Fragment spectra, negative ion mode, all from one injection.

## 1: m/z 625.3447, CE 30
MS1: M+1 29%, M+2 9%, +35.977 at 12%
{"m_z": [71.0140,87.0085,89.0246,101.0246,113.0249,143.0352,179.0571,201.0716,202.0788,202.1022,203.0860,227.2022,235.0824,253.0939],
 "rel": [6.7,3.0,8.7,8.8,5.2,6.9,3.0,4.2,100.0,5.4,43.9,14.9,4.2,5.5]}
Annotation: Ranked ion formulas (unconfirmed): C30H49N4O10-, score 0.36. Elutes at 218 s.

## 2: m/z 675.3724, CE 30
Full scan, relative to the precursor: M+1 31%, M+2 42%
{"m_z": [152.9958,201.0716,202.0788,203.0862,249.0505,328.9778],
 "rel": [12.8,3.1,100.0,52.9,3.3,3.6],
 "annotation": ["C4H6ClO4-","","","","",""]}
Annotation: Tentative composition C31H60ClO13-. This ion alone may not settle the call. Elutes at 216 s.

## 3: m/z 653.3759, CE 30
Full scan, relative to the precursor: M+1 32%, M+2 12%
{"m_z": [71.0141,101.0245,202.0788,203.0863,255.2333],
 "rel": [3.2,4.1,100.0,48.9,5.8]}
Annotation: Ranked ion formulas (unconfirmed): C32H53N4O10-, score 0.16. Elutes at 217 s.

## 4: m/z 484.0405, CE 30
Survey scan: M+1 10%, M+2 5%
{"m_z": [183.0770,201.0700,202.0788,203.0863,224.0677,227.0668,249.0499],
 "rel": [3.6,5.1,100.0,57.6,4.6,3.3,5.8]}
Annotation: Ranked ion formulas (unconfirmed): C19H19ClN3O6S2-, score 0.11. Elutes at 217 s.

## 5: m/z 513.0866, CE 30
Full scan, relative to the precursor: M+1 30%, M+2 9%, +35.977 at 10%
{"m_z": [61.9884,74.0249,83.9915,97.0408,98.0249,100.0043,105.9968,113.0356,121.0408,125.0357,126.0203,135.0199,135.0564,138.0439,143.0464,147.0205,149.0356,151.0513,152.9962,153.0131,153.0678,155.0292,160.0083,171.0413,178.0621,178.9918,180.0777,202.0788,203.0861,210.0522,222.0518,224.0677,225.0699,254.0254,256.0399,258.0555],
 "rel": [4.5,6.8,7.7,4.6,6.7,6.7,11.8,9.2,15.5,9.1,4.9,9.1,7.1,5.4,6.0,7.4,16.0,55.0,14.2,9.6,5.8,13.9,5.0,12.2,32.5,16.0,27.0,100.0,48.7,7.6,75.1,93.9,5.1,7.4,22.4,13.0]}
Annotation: Ranked ion formulas (unconfirmed): C26H17N4O6S-, score 0.13. Elutes at 217 s.

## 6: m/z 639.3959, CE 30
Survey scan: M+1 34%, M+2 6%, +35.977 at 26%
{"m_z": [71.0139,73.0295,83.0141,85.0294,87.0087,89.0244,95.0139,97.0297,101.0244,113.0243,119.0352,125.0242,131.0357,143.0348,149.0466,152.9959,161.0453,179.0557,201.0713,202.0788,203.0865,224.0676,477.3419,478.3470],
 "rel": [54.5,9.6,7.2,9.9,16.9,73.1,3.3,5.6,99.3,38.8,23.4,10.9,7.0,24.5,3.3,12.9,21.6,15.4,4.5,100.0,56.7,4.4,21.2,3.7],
 "annotation": ["C3H3O2-","C3H5O2-","C4H3O2-","C4H5O2-","C3H3O3-","C3H5O3-","","C5H5O2-","C4H5O3-","C5H5O3-","C4H7O4-","C6H5O3-","C5H7O4-","C6H7O4-","","","C6H9O5-","C6H11O6-","","","","","C25H49O8-",""]}
Annotation: Tentative composition C31H59O13-. Elutes at 216 s.

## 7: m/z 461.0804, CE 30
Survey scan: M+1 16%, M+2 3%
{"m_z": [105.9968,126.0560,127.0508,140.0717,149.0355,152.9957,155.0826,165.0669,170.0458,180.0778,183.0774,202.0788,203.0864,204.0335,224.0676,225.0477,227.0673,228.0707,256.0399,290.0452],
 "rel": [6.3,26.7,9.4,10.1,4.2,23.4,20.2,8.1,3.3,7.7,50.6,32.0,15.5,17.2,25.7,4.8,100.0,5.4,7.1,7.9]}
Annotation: Unassigned. Elutes at 216 s.

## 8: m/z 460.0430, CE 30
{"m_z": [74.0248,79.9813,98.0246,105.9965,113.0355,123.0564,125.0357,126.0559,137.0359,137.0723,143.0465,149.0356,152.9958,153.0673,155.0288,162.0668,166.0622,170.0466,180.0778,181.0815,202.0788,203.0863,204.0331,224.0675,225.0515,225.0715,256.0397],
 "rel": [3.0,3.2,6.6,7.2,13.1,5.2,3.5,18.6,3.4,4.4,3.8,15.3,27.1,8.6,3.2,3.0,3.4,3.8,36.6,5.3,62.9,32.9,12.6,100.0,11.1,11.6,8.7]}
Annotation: Ranked ion formulas (unconfirmed): C12H19N3O12PS-, score 0.11. The spectrum may be mixed. Elutes at 216 s.

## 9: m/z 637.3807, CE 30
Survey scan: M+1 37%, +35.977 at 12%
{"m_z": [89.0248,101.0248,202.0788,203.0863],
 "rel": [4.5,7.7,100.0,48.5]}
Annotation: Ranked ion formulas (unconfirmed): C32H53N4O9-, score 0.09. Elutes at 217 s.

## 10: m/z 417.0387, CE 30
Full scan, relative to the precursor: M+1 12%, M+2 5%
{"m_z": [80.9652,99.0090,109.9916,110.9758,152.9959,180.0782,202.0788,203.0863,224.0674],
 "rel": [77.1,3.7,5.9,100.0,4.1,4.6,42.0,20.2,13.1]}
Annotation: Ranked ion formulas (unconfirmed): C11H18N2O11PS-, score 0.20. Elutes at 215 s.

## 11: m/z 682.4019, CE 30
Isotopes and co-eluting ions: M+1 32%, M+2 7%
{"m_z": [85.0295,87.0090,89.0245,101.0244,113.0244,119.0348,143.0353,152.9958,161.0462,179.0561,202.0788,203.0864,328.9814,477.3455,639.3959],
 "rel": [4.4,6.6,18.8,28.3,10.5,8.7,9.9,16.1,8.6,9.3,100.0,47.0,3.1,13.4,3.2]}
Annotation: Not annotated. Elutes at 216 s.

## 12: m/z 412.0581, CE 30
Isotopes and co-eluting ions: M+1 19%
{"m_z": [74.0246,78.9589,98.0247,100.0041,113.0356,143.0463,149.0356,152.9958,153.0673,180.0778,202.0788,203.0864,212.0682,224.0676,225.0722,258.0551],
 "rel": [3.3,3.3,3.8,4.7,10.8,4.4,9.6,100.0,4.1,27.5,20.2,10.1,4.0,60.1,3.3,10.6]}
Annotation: Ranked ion formulas (unconfirmed): C17H13F3N3O4S-, score 0.11. Elutes at 217 s.

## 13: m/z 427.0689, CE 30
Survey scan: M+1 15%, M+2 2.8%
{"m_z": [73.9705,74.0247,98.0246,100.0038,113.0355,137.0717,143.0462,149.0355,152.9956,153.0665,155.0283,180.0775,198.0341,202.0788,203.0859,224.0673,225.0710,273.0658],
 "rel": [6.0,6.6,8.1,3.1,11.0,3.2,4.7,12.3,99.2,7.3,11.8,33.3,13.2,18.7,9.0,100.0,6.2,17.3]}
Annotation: Ranked ion formulas (unconfirmed): C12H20N4O9PS-, score 0.42. Elutes at 216 s.

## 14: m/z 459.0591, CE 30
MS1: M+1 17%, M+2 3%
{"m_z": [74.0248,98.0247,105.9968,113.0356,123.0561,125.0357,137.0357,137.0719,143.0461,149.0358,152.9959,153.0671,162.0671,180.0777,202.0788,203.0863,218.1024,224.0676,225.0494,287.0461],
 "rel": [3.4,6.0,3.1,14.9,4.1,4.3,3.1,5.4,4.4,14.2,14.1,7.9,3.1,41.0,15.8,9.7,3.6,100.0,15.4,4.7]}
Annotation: Ranked ion formulas (unconfirmed): C12H20N4O11PS-, score 0.13. Elutes at 215 s.

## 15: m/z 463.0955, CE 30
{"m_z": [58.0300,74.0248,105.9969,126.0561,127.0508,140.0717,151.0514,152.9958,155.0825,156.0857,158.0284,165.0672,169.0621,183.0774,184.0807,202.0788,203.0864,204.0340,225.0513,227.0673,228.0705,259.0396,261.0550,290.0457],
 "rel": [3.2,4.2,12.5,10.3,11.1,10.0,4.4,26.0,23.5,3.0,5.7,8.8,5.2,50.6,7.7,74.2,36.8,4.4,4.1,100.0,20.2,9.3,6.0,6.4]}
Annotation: Unknown. The spectrum may be mixed. Elutes at 217 s.

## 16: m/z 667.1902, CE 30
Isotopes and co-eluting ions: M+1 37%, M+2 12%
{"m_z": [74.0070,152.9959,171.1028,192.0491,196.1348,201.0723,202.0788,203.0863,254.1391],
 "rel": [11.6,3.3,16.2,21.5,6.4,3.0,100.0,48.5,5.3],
 "annotation": ["C2H4NS-","","C9H15O3-","C10H10NOS-","C11H18NO2-","","","","C13H20NO4-"]}
Annotation: Tentative composition C32H35N4O8S2-. This ion alone may not settle the call. Elutes at 217 s.

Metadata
Mass spectrometer: Thermo Orbitrap Exploris 120
Preparation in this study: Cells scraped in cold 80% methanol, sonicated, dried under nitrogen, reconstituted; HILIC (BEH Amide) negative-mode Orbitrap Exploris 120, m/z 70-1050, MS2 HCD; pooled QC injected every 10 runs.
Run type: pooled QC
This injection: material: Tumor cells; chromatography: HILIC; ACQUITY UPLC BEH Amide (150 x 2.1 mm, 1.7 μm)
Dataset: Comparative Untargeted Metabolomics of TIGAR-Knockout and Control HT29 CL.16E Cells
